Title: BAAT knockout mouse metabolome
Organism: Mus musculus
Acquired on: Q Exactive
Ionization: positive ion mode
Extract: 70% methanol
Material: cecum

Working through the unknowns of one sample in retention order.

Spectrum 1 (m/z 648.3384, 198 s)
# dominant [above 30% of base peak]
56.0497 [C3H6N+] 70.0651 [C4H8N+] 84.0807 [C5H10N+] 86.0963 [C5H12N+] 104.0528 [C4H10NS+] 187.0713 [C7H11N2O4+] 648.3380 [precursor]
# intermediate [5-30%]
61.0107 [C2H5S+] 72.0807 [C4H10N+] 84.0443 [C4H6NO+] 102.0550 [C4H8NO2+] 110.0713 [C5H8N3+] 129.1021 [C6H13N2O+] 130.0864 [C6H12NO2+] 141.0659 [C6H9N2O2+] 147.1127 [C6H15N2O2+] 159.0763 [C6H11N2O3+] 389.1488 [C15H25N4O6S+]
Annotation: Ion formula probably C27H50N7O9S+.

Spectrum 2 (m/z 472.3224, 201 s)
# dominant [above 30% of base peak]
70.0651 [C4H8N+] 86.0964 [C5H12N+] 472.3251 [precursor]
# intermediate [5-30%]
72.0807 [C4H10N+] 84.0444 [C4H6NO+] 84.0807 [C5H10N+] 87.0998 110.0712 [C5H8N3+] 116.0706 [C5H10NO2+] 127.0863 [C6H11N2O+] 129.1023 [C6H13N2O+] 130.0864 [C6H12NO2+] 147.1127 [C6H15N2O2+] 157.1336 [C8H17N2O+] 158.0924 [C6H12N3O2+] 175.1188 [C6H15N4O2+] 244.1651 [C11H22N3O3+] 245.1686
Annotation: Likely formula C21H41N7O5 ([M+H]+, ion C21H42N7O5+). A better scan would help confirm this.

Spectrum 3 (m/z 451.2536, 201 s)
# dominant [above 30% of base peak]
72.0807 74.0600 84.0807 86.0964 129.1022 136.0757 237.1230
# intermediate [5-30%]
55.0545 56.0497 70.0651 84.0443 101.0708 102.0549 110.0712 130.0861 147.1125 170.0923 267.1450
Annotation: Small ions: 170.0923 C7H12N3O2+, 147.1125 C6H15N2O2+, 136.0757 C8H10NO+, 130.0861 C6H12NO2+, 129.1022 C6H13N2O+, 110.0712 C5H8N3+, 102.0549 C4H8NO2+, 101.0708 C4H9N2O+, 86.0964 C5H12N+, 84.0807 C5H10N+, 84.0443 C4H6NO+, 74.0600 C3H8NO+, 72.0807 C4H10N+, 70.0651 C4H8N+, 56.0497 C3H6N+, 55.0545 C4H7+. Commonly read as 136.0757 (tyrosine immonium), 86.0964 (leucine or isoleucine immonium), 84.0807 (lysine or pipecolate immonium), though other structures fit.

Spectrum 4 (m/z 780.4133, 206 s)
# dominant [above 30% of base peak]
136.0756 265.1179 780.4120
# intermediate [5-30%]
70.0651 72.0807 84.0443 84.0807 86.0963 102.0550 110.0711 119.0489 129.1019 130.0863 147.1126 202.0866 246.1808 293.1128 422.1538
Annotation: Small ions: 147.1126 C6H15N2O2+, 136.0756 C8H10NO+, 130.0863 C6H12NO2+, 129.1019 C6H13N2O+, 110.0711 C5H8N3+, 102.0550 C4H8NO2+, 86.0963 C5H12N+, 84.0807 C5H10N+, 84.0443 C4H6NO+, 72.0807 C4H10N+, 70.0651 C4H8N+. Commonly read as 136.0756 (tyrosine immonium), 86.0963 (leucine or isoleucine immonium), 84.0807 (lysine or pipecolate immonium), though other structures fit.

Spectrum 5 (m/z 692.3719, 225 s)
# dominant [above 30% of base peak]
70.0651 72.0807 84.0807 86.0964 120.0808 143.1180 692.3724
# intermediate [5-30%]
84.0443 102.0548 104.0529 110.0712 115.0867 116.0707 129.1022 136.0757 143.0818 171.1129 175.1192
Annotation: Small ions: 171.1129 C8H15N2O2+, 143.1180 C7H15N2O+, 143.0818 C6H11N2O2+, 136.0757 C8H10NO+, 129.1022 C6H13N2O+, 120.0808 C8H10N+, 116.0707 C5H10NO2+, 115.0867 C5H11N2O+, 110.0712 C5H8N3+, 102.0548 C4H8NO2+, 86.0964 C5H12N+, 84.0807 C5H10N+, 84.0443 C4H6NO+, 72.0807 C4H10N+, 70.0651 C4H8N+. Commonly read as 120.0808 (phenylalanine immonium), 110.0712 (histidine immonium), 86.0964 (leucine or isoleucine immonium), though other structures fit.

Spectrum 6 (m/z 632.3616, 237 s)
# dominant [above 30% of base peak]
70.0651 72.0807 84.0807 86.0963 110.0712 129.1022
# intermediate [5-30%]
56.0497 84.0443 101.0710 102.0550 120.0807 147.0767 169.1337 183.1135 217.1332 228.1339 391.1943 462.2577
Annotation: Small ions: 169.1337 C9H17N2O+, 147.0767 C5H11N2O3+, 129.1022 C6H13N2O+, 120.0807 C8H10N+, 110.0712 C5H8N3+, 102.0550 C4H8NO2+, 101.0710 C4H9N2O+, 86.0963 C5H12N+, 84.0807 C5H10N+, 84.0443 C4H6NO+, 72.0807 C4H10N+, 70.0651 C4H8N+, 56.0497 C3H6N+. Commonly read as 120.0807 (phenylalanine immonium), 110.0712 (histidine immonium), 86.0963 (leucine or isoleucine immonium), though other structures fit.

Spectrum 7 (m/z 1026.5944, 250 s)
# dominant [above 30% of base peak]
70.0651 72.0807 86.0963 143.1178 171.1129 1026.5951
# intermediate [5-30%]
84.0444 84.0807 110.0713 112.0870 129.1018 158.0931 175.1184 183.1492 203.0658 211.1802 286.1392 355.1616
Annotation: Small ions: 171.1129 C8H15N2O2+, 143.1178 C7H15N2O+, 112.0870 C5H10N3+, 110.0713 C5H8N3+, 86.0963 C5H12N+, 84.0807 C5H10N+, 84.0444 C4H6NO+, 72.0807 C4H10N+, 70.0651 C4H8N+. Commonly read as 86.0963 (leucine or isoleucine immonium), 70.0651 (proline immonium), though other structures fit.

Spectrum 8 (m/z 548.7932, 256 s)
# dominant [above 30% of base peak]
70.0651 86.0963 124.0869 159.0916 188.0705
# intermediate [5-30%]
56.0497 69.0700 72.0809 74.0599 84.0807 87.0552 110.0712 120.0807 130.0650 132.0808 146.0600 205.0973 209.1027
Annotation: Small ions: 159.0916 C10H11N2+, 132.0808 C9H10N+, 130.0650 C9H8N+, 124.0869 C6H10N3+, 120.0807 C8H10N+, 110.0712 C5H8N3+, 87.0552 C3H7N2O+, 86.0963 C5H12N+, 84.0807 C5H10N+, 74.0599 C3H8NO+, 72.0809 C4H10N+, 70.0651 C4H8N+, 69.0700 C5H9+, 56.0497 C3H6N+. Commonly read as 159.0916 (tryptophan immonium), 130.0650 (indole methylene), 86.0963 (leucine or isoleucine immonium), though other structures fit.

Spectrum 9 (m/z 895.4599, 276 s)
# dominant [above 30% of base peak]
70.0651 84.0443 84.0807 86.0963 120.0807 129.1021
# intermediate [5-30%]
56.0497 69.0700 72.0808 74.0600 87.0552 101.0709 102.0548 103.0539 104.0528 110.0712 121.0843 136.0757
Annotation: Small ions: 136.0757 C8H10NO+, 129.1021 C6H13N2O+, 120.0807 C8H10N+, 110.0712 C5H8N3+, 103.0539 C8H7+, 102.0548 C4H8NO2+, 101.0709 C4H9N2O+, 87.0552 C3H7N2O+, 86.0963 C5H12N+, 84.0807 C5H10N+, 84.0443 C4H6NO+, 74.0600 C3H8NO+, 72.0808 C4H10N+, 70.0651 C4H8N+, 69.0700 C5H9+, 56.0497 C3H6N+. Commonly read as 120.0807 (phenylalanine immonium), 110.0712 (histidine immonium), 86.0963 (leucine or isoleucine immonium), though other structures fit.

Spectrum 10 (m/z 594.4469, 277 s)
# dominant [above 30% of base peak]
464.3364 [C27H46NO5+] 594.4467 [precursor]
# intermediate [5-30%]
72.0808 [C4H10N+] 100.0756 [C5H10NO+] 114.0914 [C6H12NO+] 428.3149 446.3256 [C27H44NO4+] 576.4362 [C33H58N3O5+ (loss of H2O)]
# minor [below 5%]
58.0653 [C3H8N+] 70.0653 [C4H8N+] 84.0810 [C5H10N+] 85.0647 [C5H9O+] 86.0962 [C5H12N+] 120.0808 [C8H10N+] 171.1491 [C9H19N2O+] 188.1758 [C9H22N3O+] 268.1825 558.4257 [C33H56N3O4+ (loss of 2 H2O)]
Annotation: Ion formula probably C33H60N3O6+.

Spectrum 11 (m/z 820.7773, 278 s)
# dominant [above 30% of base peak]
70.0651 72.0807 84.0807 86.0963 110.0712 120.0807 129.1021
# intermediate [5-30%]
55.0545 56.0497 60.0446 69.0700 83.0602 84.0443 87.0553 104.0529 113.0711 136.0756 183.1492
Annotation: Small ions: 136.0756 C8H10NO+, 129.1021 C6H13N2O+, 120.0807 C8H10N+, 113.0711 C5H9N2O+, 110.0712 C5H8N3+, 87.0553 C3H7N2O+, 86.0963 C5H12N+, 84.0807 C5H10N+, 84.0443 C4H6NO+, 83.0602 C4H7N2+, 72.0807 C4H10N+, 70.0651 C4H8N+, 69.0700 C5H9+, 60.0446 C2H6NO+, 56.0497 C3H6N+, 55.0545 C4H7+. Commonly read as 120.0807 (phenylalanine immonium), 110.0712 (histidine immonium), 86.0963 (leucine or isoleucine immonium), though other structures fit.

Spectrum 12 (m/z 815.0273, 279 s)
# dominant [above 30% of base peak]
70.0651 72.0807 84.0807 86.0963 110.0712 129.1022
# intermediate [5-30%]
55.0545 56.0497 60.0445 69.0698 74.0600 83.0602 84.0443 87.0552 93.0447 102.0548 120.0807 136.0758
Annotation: Small ions: 136.0758 C8H10NO+, 129.1022 C6H13N2O+, 120.0807 C8H10N+, 110.0712 C5H8N3+, 102.0548 C4H8NO2+, 93.0447 C5H5N2+, 87.0552 C3H7N2O+, 86.0963 C5H12N+, 84.0807 C5H10N+, 84.0443 C4H6NO+, 83.0602 C4H7N2+, 74.0600 C3H8NO+, 72.0807 C4H10N+, 70.0651 C4H8N+, 69.0698 C5H9+, 60.0445 C2H6NO+, 56.0497 C3H6N+, 55.0545 C4H7+. Commonly read as 136.0758 (tyrosine immonium), 120.0807 (phenylalanine immonium), 110.0712 (histidine immonium), though other structures fit.

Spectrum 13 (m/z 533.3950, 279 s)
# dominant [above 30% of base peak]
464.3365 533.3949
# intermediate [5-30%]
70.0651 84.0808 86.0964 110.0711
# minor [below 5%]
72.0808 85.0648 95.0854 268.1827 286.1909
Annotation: Small ions: 110.0711 C5H8N3+, 86.0964 C5H12N+, 84.0808 C5H10N+, 70.0651 C4H8N+.

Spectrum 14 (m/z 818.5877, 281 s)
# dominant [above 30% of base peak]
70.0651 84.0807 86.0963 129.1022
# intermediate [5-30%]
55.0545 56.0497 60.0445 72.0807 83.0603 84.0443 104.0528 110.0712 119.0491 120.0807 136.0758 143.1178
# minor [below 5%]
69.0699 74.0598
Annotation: Small ions: 143.1178 C7H15N2O+, 136.0758 C8H10NO+, 129.1022 C6H13N2O+, 120.0807 C8H10N+, 110.0712 C5H8N3+, 86.0963 C5H12N+, 84.0807 C5H10N+, 84.0443 C4H6NO+, 83.0603 C4H7N2+, 72.0807 C4H10N+, 70.0651 C4H8N+, 60.0445 C2H6NO+, 56.0497 C3H6N+, 55.0545 C4H7+. Commonly read as 136.0758 (tyrosine immonium), 120.0807 (phenylalanine immonium), 110.0712 (histidine immonium), though other structures fit.

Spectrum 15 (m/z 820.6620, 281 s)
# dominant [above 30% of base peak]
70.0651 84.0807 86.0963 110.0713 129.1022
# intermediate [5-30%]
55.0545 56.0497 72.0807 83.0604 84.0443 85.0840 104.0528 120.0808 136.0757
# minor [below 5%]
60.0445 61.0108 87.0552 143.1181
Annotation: Small ions: 136.0757 C8H10NO+, 129.1022 C6H13N2O+, 120.0808 C8H10N+, 110.0713 C5H8N3+, 86.0963 C5H12N+, 84.0807 C5H10N+, 84.0443 C4H6NO+, 83.0604 C4H7N2+, 72.0807 C4H10N+, 70.0651 C4H8N+, 56.0497 C3H6N+, 55.0545 C4H7+. Commonly read as 136.0757 (tyrosine immonium), 120.0808 (phenylalanine immonium), 110.0713 (histidine immonium), though other structures fit.

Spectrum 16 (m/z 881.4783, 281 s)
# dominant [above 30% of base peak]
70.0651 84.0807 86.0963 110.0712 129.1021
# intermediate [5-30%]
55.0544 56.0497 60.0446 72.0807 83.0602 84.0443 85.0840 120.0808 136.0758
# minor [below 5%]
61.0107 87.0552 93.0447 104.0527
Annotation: Small ions: 136.0758 C8H10NO+, 129.1021 C6H13N2O+, 120.0808 C8H10N+, 110.0712 C5H8N3+, 86.0963 C5H12N+, 84.0807 C5H10N+, 84.0443 C4H6NO+, 83.0602 C4H7N2+, 72.0807 C4H10N+, 70.0651 C4H8N+, 60.0446 C2H6NO+, 56.0497 C3H6N+, 55.0544 C4H7+. Commonly read as 136.0758 (tyrosine immonium), 120.0808 (phenylalanine immonium), 110.0712 (histidine immonium), though other structures fit.

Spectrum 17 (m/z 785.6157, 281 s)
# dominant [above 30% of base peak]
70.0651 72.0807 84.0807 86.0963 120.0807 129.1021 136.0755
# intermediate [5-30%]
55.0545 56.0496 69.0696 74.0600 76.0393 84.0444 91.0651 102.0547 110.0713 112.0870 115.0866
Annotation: Small ions: 136.0755 C8H10NO+, 129.1021 C6H13N2O+, 120.0807 C8H10N+, 115.0866 C5H11N2O+, 112.0870 C5H10N3+, 110.0713 C5H8N3+, 102.0547 C4H8NO2+, 86.0963 C5H12N+, 84.0807 C5H10N+, 84.0444 C4H6NO+, 76.0393 C2H6NO2+, 74.0600 C3H8NO+, 72.0807 C4H10N+, 70.0651 C4H8N+, 69.0696 C5H9+, 56.0496 C3H6N+, 55.0545 C4H7+. Commonly read as 136.0755 (tyrosine immonium), 120.0807 (phenylalanine immonium), 110.0713 (histidine immonium), though other structures fit.

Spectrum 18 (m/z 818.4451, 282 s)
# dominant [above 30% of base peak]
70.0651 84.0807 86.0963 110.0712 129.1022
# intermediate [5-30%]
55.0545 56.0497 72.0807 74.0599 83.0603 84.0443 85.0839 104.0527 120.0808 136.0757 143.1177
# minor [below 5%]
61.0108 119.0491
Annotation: Small ions: 143.1177 C7H15N2O+, 136.0757 C8H10NO+, 129.1022 C6H13N2O+, 120.0808 C8H10N+, 110.0712 C5H8N3+, 86.0963 C5H12N+, 84.0807 C5H10N+, 84.0443 C4H6NO+, 83.0603 C4H7N2+, 74.0599 C3H8NO+, 72.0807 C4H10N+, 70.0651 C4H8N+, 56.0497 C3H6N+, 55.0545 C4H7+. Commonly read as 136.0757 (tyrosine immonium), 120.0808 (phenylalanine immonium), 110.0712 (histidine immonium), though other structures fit.

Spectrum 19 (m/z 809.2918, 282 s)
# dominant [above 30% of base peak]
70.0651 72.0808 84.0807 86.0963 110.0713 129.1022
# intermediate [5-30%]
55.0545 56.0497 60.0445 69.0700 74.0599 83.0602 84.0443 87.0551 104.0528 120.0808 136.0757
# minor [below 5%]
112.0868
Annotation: Small ions: 136.0757 C8H10NO+, 129.1022 C6H13N2O+, 120.0808 C8H10N+, 110.0713 C5H8N3+, 87.0551 C3H7N2O+, 86.0963 C5H12N+, 84.0807 C5H10N+, 84.0443 C4H6NO+, 83.0602 C4H7N2+, 74.0599 C3H8NO+, 72.0808 C4H10N+, 70.0651 C4H8N+, 69.0700 C5H9+, 60.0445 C2H6NO+, 56.0497 C3H6N+, 55.0545 C4H7+. Commonly read as 136.0757 (tyrosine immonium), 120.0808 (phenylalanine immonium), 110.0713 (histidine immonium), though other structures fit.

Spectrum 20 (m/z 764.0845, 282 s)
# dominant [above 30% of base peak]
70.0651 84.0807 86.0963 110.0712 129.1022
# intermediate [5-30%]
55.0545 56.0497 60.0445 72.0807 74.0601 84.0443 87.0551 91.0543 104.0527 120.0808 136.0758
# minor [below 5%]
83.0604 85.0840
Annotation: Small ions: 136.0758 C8H10NO+, 129.1022 C6H13N2O+, 120.0808 C8H10N+, 110.0712 C5H8N3+, 91.0543 C7H7+, 87.0551 C3H7N2O+, 86.0963 C5H12N+, 84.0807 C5H10N+, 84.0443 C4H6NO+, 74.0601 C3H8NO+, 72.0807 C4H10N+, 70.0651 C4H8N+, 60.0445 C2H6NO+, 56.0497 C3H6N+, 55.0545 C4H7+. Commonly read as 136.0758 (tyrosine immonium), 120.0808 (phenylalanine immonium), 110.0712 (histidine immonium), though other structures fit.

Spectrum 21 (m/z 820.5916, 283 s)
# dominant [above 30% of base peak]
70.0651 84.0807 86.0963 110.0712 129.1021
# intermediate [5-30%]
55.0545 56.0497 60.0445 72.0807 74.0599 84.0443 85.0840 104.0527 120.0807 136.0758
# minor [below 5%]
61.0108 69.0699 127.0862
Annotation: Small ions: 136.0758 C8H10NO+, 129.1021 C6H13N2O+, 120.0807 C8H10N+, 110.0712 C5H8N3+, 86.0963 C5H12N+, 84.0807 C5H10N+, 84.0443 C4H6NO+, 74.0599 C3H8NO+, 72.0807 C4H10N+, 70.0651 C4H8N+, 60.0445 C2H6NO+, 56.0497 C3H6N+, 55.0545 C4H7+. Commonly read as 136.0758 (tyrosine immonium), 120.0807 (phenylalanine immonium), 110.0712 (histidine immonium), though other structures fit.

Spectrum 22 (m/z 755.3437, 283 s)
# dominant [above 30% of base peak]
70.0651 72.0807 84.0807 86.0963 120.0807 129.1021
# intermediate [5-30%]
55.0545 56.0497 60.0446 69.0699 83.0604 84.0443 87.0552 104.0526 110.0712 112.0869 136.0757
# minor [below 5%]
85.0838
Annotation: Small ions: 136.0757 C8H10NO+, 129.1021 C6H13N2O+, 120.0807 C8H10N+, 112.0869 C5H10N3+, 110.0712 C5H8N3+, 87.0552 C3H7N2O+, 86.0963 C5H12N+, 84.0807 C5H10N+, 84.0443 C4H6NO+, 83.0604 C4H7N2+, 72.0807 C4H10N+, 70.0651 C4H8N+, 69.0699 C5H9+, 60.0446 C2H6NO+, 56.0497 C3H6N+, 55.0545 C4H7+. Commonly read as 136.0757 (tyrosine immonium), 120.0807 (phenylalanine immonium), 110.0712 (histidine immonium), though other structures fit. Candidate ion formulas, none certain: C45H47N4O7+, score 0.09.

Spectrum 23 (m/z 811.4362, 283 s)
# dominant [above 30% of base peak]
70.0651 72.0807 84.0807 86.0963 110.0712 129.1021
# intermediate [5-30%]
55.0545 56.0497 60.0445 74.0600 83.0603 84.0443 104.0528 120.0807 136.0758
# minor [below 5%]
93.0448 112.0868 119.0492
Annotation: Small ions: 136.0758 C8H10NO+, 129.1021 C6H13N2O+, 120.0807 C8H10N+, 110.0712 C5H8N3+, 86.0963 C5H12N+, 84.0807 C5H10N+, 84.0443 C4H6NO+, 83.0603 C4H7N2+, 74.0600 C3H8NO+, 72.0807 C4H10N+, 70.0651 C4H8N+, 60.0445 C2H6NO+, 56.0497 C3H6N+, 55.0545 C4H7+. Commonly read as 136.0758 (tyrosine immonium), 120.0807 (phenylalanine immonium), 110.0712 (histidine immonium), though other structures fit.

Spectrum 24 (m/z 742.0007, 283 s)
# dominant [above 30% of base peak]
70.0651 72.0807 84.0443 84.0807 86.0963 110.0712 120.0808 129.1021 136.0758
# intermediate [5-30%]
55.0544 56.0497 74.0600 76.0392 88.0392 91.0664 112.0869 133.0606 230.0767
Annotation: Small ions: 136.0758 C8H10NO+, 129.1021 C6H13N2O+, 120.0808 C8H10N+, 112.0869 C5H10N3+, 110.0712 C5H8N3+, 88.0392 C3H6NO2+, 86.0963 C5H12N+, 84.0807 C5H10N+, 84.0443 C4H6NO+, 76.0392 C2H6NO2+, 74.0600 C3H8NO+, 72.0807 C4H10N+, 70.0651 C4H8N+, 56.0497 C3H6N+, 55.0544 C4H7+. Commonly read as 136.0758 (tyrosine immonium), 120.0808 (phenylalanine immonium), 110.0712 (histidine immonium), though other structures fit.

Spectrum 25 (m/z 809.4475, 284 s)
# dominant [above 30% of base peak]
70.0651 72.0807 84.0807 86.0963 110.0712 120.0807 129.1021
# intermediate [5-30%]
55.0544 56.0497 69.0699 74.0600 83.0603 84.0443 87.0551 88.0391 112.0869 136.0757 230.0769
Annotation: Small ions: 136.0757 C8H10NO+, 129.1021 C6H13N2O+, 120.0807 C8H10N+, 112.0869 C5H10N3+, 110.0712 C5H8N3+, 88.0391 C3H6NO2+, 87.0551 C3H7N2O+, 86.0963 C5H12N+, 84.0807 C5H10N+, 84.0443 C4H6NO+, 83.0603 C4H7N2+, 74.0600 C3H8NO+, 72.0807 C4H10N+, 70.0651 C4H8N+, 69.0699 C5H9+, 56.0497 C3H6N+, 55.0544 C4H7+. Commonly read as 136.0757 (tyrosine immonium), 120.0807 (phenylalanine immonium), 110.0712 (histidine immonium), though other structures fit.
